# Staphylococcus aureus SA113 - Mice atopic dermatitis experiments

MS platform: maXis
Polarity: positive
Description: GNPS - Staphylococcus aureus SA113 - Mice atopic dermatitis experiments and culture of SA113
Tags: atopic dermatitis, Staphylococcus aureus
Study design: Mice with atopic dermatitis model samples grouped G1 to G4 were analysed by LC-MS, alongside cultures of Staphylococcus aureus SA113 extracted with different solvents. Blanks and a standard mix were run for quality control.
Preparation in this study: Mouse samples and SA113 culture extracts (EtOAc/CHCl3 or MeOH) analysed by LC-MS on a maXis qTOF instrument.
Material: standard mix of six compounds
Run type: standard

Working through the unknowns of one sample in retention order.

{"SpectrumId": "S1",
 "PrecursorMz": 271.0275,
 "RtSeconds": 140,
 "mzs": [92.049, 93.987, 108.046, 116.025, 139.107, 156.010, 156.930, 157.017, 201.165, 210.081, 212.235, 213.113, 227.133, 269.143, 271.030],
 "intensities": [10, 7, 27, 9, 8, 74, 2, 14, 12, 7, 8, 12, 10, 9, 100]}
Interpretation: [M+H]+ of C9H10N4O2S2, probably sulfamethizole, Cc1nnc(NS(=O)(=O)c2ccc(N)cc2)s1. Class: Benzene and substituted derivatives.
Assigned peaks: 92.049: C6H6N+ (piece *c1ccc(N)cc1) | 108.046: C6H6NO+ | 157.017: C4H5N4OS+ | 271.030: C9H11N4O2S2+ (precursor)
Candidates for C9H10N4O2S2 [M+H]+, with the chance of each: 89% sulfamethizole, Cc1nnc(NS(=O)(=O)c2ccc(N)cc2)s1 | 11% none of these

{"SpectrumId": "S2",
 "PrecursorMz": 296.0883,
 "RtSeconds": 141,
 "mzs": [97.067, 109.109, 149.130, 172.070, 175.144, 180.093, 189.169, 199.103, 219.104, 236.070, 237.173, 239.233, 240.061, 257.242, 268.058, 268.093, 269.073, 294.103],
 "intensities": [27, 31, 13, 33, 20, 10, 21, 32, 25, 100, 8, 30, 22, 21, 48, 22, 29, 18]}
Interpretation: Precursor loses C2H4 to 268.058, C2H4O2 to 236.070.

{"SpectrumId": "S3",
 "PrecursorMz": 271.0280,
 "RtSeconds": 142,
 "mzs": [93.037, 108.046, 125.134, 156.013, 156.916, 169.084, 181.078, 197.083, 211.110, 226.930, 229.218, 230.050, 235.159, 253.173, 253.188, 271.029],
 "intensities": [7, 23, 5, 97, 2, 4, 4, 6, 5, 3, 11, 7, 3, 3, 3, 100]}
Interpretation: Formula candidates: C11H12ClN2O2S+ 0.12.

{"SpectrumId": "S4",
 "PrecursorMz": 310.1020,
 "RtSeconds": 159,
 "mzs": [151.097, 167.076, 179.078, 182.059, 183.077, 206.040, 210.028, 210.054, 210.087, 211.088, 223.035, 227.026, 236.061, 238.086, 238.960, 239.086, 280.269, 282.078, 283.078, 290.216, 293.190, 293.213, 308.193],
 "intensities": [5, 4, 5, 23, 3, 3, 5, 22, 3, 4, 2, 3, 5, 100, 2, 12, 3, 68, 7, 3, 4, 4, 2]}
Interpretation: Tentative composition C18H16NO4+.
Assigned peaks: 182.059: C12H8NO+ | 210.054: C13H8NO2+ | 238.086: C15H12NO2+ (loss of C3H4O2) | 282.078: C16H12NO4+ (loss of C2H4)

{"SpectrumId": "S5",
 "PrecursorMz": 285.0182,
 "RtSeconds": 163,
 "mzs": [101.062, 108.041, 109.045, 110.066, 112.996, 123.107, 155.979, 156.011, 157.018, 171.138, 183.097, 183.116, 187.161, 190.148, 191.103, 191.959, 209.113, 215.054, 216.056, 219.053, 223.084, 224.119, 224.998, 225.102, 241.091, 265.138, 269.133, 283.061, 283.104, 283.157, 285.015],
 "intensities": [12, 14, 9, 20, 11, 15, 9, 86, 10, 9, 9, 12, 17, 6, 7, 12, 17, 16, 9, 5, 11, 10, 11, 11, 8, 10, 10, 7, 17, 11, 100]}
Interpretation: Precursor loses C2H4O2 to 224.998, C5H7NO3 to 155.979.

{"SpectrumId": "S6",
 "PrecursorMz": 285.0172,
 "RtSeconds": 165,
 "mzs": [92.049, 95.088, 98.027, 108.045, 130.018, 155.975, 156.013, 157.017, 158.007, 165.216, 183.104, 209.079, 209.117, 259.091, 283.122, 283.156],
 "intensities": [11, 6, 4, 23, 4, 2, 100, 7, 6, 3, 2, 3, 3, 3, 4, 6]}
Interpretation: [M+H]+ of C10H9ClN4O2S, probably Sulfachloropyridazine, Nc1ccc(S(=O)(=O)Nc2ccc(Cl)nn2)cc1. Class: Benzene and substituted derivatives.
Assigned peaks: 92.049: C6H6N+ (piece *c1ccc(N)cc1) | 108.045: C6H6NO+ | 130.018: C4H5ClN3+ (piece *Nc1ccc(Cl)nn1) | 156.013: C6H6NO2S+ (piece *S(=O)(=O)c1ccc(N)cc1)
Candidates for C10H9ClN4O2S [M+H]+, with the chance of each: 88% Sulfachloropyridazine, Nc1ccc(S(=O)(=O)Nc2ccc(Cl)nn2)cc1 | 4% Sulfaclozine, Nc1ccc(S(=O)(=O)Nc2cncc(Cl)n2)cc1 | 8% none of these

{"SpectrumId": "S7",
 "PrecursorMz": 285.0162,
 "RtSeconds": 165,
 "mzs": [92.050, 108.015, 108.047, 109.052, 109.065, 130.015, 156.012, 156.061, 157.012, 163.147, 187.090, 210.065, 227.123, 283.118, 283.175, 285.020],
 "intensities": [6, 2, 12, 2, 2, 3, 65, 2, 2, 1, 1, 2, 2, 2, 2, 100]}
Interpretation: [M+H]+ of C10H9ClN4O2S, probably Sulfachloropyridazine, Nc1ccc(S(=O)(=O)Nc2ccc(Cl)nn2)cc1. Class: Benzene and substituted derivatives.
Assigned peaks: 92.050: C6H6N+ (piece *c1ccc(N)cc1) | 156.012: C6H6NO2S+ (piece *S(=O)(=O)c1ccc(N)cc1) | 285.020: C10H10ClN4O2S+ (precursor)
Candidates for C10H9ClN4O2S [M+H]+, with the chance of each: 89% Sulfachloropyridazine, Nc1ccc(S(=O)(=O)Nc2ccc(Cl)nn2)cc1 | 4% Sulfaclozine, Nc1ccc(S(=O)(=O)Nc2cncc(Cl)n2)cc1 | 7% none of these

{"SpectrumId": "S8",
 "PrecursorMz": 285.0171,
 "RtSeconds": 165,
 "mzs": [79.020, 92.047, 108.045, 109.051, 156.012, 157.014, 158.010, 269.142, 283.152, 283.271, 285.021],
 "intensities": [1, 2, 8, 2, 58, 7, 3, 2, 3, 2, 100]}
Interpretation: [M+H]+ of C10H9ClN4O2S, probably Sulfachloropyridazine, Nc1ccc(S(=O)(=O)Nc2ccc(Cl)nn2)cc1. Class: Benzene and substituted derivatives.
Assigned peaks: 108.045: C6H6NO+ | 156.012: C6H6NO2S+ (piece *S(=O)(=O)c1ccc(N)cc1) | 285.021: C10H10ClN4O2S+ (precursor)
Candidates for C10H9ClN4O2S [M+H]+, with the chance of each: 88% Sulfachloropyridazine, Nc1ccc(S(=O)(=O)Nc2ccc(Cl)nn2)cc1 | 4% Sulfaclozine, Nc1ccc(S(=O)(=O)Nc2cncc(Cl)n2)cc1 | 8% none of these

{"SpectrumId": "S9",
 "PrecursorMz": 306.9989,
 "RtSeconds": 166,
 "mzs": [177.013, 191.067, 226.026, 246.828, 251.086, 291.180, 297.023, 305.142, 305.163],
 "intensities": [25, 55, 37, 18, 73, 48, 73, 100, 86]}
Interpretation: The ion is C10H9ClN4NaO2S+. This ion alone may not settle the call.

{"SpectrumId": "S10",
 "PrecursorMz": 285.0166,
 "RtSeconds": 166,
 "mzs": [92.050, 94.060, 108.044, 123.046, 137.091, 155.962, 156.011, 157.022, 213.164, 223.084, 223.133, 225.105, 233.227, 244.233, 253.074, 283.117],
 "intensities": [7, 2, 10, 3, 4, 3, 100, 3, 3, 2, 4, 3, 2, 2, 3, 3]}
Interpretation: [M+H]+ of C10H9ClN4O2S, probably Sulfachloropyridazine, Nc1ccc(S(=O)(=O)Nc2ccc(Cl)nn2)cc1.
Assigned peaks: 92.050: C6H6N+ (piece *c1ccc(N)cc1) | 108.044: C6H6NO+ | 156.011: C6H6NO2S+ (piece *S(=O)(=O)c1ccc(N)cc1)
Candidates for C10H9ClN4O2S [M+H]+, with the chance of each: 73% Sulfachloropyridazine, Nc1ccc(S(=O)(=O)Nc2ccc(Cl)nn2)cc1 | 9% Sulfaclozine, Nc1ccc(S(=O)(=O)Nc2cncc(Cl)n2)cc1 | 18% none of these

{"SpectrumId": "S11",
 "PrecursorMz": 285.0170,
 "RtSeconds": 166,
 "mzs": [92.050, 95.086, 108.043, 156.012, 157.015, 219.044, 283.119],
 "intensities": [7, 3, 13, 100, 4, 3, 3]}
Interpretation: [M+H]+ of C10H9ClN4O2S, probably Sulfachloropyridazine, Nc1ccc(S(=O)(=O)Nc2ccc(Cl)nn2)cc1. Class: Benzene and substituted derivatives.
Assigned peaks: 92.050: C6H6N+ (piece *c1ccc(N)cc1) | 156.012: C6H6NO2S+ (piece *S(=O)(=O)c1ccc(N)cc1)
Candidates for C10H9ClN4O2S [M+H]+, with the chance of each: 89% Sulfachloropyridazine, Nc1ccc(S(=O)(=O)Nc2ccc(Cl)nn2)cc1 | 4% Sulfaclozine, Nc1ccc(S(=O)(=O)Nc2cncc(Cl)n2)cc1 | 7% none of these

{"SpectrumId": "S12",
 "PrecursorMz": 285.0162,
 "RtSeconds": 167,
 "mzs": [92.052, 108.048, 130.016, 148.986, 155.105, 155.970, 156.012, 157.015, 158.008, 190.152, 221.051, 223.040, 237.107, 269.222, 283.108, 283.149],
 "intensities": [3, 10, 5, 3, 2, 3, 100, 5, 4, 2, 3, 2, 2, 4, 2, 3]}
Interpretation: [M+H]+ of C10H9ClN4O2S, probably Sulfachloropyridazine, Nc1ccc(S(=O)(=O)Nc2ccc(Cl)nn2)cc1.
Assigned peaks: 130.016: C4H5ClN3+ (piece *Nc1ccc(Cl)nn1) | 156.012: C6H6NO2S+ (piece *S(=O)(=O)c1ccc(N)cc1)
Candidates for C10H9ClN4O2S [M+H]+, with the chance of each: 88% Sulfachloropyridazine, Nc1ccc(S(=O)(=O)Nc2ccc(Cl)nn2)cc1 | 4% Sulfaclozine, Nc1ccc(S(=O)(=O)Nc2cncc(Cl)n2)cc1 | 8% none of these

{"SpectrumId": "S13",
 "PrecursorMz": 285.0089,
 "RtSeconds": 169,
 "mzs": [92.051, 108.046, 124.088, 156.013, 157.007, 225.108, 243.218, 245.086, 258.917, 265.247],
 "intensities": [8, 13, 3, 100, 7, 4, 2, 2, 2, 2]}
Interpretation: Formula candidates: C9H9N4O3S2+ 0.23.

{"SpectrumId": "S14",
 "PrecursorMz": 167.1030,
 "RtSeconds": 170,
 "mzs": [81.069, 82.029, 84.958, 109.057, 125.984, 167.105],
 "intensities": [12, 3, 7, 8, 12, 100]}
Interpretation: Tentative composition C8H16NaO2+.

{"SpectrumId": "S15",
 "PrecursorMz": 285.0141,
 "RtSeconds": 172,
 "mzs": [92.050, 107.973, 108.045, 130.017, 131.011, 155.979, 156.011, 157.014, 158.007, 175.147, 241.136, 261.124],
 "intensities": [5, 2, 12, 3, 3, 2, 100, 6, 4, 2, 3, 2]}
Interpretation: Formula candidates: C10H9N2O6S+ 0.15.

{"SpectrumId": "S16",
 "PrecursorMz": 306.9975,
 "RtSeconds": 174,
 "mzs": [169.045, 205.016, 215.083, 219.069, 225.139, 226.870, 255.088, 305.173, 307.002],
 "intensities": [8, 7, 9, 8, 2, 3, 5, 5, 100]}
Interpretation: The ion is C10H9ClN4NaO2S+. This ion alone may not settle the call.
